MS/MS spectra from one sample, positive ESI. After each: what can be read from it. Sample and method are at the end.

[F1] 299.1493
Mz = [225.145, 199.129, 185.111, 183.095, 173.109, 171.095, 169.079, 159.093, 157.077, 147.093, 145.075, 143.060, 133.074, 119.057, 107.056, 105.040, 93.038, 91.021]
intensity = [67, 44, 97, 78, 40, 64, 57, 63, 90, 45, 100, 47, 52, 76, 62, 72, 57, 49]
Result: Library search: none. No confident formula. Low-mass fragments fit 143.060 C9H7N2+. Retention 197 s.

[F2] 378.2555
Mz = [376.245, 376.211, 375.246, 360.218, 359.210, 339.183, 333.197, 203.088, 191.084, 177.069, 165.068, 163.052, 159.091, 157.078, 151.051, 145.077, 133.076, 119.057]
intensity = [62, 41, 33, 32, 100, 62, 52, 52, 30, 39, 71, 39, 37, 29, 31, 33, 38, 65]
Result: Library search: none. No confident formula. Neutral losses: C2H7N to 333.197. Low-mass fragments fit 133.076 C8H9N2+. Retention 197 s.

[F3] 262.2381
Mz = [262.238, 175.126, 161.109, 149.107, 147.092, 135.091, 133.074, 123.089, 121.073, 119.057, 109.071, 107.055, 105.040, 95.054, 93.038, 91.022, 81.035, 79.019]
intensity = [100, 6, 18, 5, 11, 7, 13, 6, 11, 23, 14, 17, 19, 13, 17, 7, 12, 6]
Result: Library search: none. No confident formula. Retention 201 s.

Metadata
Sample origin: Sarcophyton trocheliophorum
Mass spectrometer: maXis
Study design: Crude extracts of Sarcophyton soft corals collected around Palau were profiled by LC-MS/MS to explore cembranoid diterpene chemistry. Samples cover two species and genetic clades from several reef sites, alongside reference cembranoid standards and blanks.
Sample metadata: method: C18 reverse phase, ESI positive, maXis; latitude and longitude as deposited: 7.31 N, 134.52 E; setting: KB Channel; extract: dichloromethane-methanol (1:1); material: soft coral crude extract
Title: Sarcophyton coral samples from Palau
